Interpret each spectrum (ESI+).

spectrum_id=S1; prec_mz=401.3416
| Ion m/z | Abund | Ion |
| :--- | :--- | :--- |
| 69.0703 | 20 | C5H9+ |
| 81.0696 | 118 | C6H9+ |
| 95.0851 | 205 | C7H11+ |
| 97.1017 | 34 | C7H13+ |
| 107.0856 | 62 | C8H11+ |
| 109.1009 | 98 | C8H13+ |
| 111.1167 | 14 | C8H15+ |
| 119.0854 | 38 | C9H11+ |
| 121.1009 | 41 | C9H13+ |
| 133.1015 | 40 | C10H13+ |
| 135.1167 | 51 | C10H15+ |
| 145.1010 | 47 | C11H13+ |
| 147.1166 | 43 | C11H15+ |
| 157.1015 | 64 | C12H13+ |
| 159.1167 | 65 | C12H15+ |
| 163.1117 | 21 | C11H15O+ |
| 171.1163 | 16 | C13H15+ |
| 175.1117 | 93 | C12H15O+ |
| 177.1267 | 17 | C12H17O+ |
| 185.1319 | 16 | C14H17+ |
| 189.1272 | 20 | C13H17O+ |
| 197.1319 | 22 | C15H17+ |
| 211.1492 | 23 | C16H19+ |
| 225.1650 | 13 |  |
| 383.3317 | 43 | C27H43O+ |
| 401.3410 | 999 | C27H45O2+ (precursor) |
//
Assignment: Tentatively 7-Oxocholesterol, CC(C)CCCC(C)C1CCC2C3C(=O)C=C4CC(O)CCC4(C)C3CCC12C (C27H44O2, [M+H]+). Class: Steroids and steroid derivatives. (p = 0.60). RT = 1023 s.
Ranked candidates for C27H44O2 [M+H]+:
- 7-Oxocholesterol, CC(C)CCCC(C)C1CCC2C3C(=O)C=C4CC(O)CCC4(C)C3CCC12C: 0.60
- other: 0.40

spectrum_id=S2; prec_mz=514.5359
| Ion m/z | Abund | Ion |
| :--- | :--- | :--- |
| 91.0541 | 503 | C7H7+ |
| 212.2384 | 50 | C14H30N+ |
| 240.2686 | 999 | C16H34N+ |
| 422.4725 | 584 | C29H60N+ |
| 514.5336 | 852 | C36H68N+ (precursor) |
//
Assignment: Tentatively benzyl-methyl-di(tetradecyl)azanium, CCCCCCCCCCCCCC[N+](C)(CCCCCCCCCCCCCC)Cc1ccccc1 or a related isomer (C36H68N, [M]+). Class: Benzene and substituted derivatives. (p = 0.55). RT = 1176 s.
Ranked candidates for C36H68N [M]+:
- benzyl-methyl-di(tetradecyl)azanium, CCCCCCCCCCCCCC[N+](C)(CCCCCCCCCCCCCC)Cc1ccccc1: 0.55
- other: 0.45

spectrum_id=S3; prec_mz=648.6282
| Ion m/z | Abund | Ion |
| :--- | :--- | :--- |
| 252.2682 | 125 | C17H34N+ |
| 264.2683 | 999 | C18H34N+ |
| 628.6014 | 41 |  |
| 630.6166 | 303 | C42H80NO2+ |
//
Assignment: Probably Cer 42:2;O2, C42H81NO3, as [M+H]+. (p = 0.82). RT = 1333 s

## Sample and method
Instrument: impact II
Extract: ethyl acetate liquid-liquid
Time: 48 h
Run type: medium control
Treatment: vehicle (DMSO)
Medium: SCFM2
Data set: Burkholderia trimethoprim SCFM2vsLB
Tags: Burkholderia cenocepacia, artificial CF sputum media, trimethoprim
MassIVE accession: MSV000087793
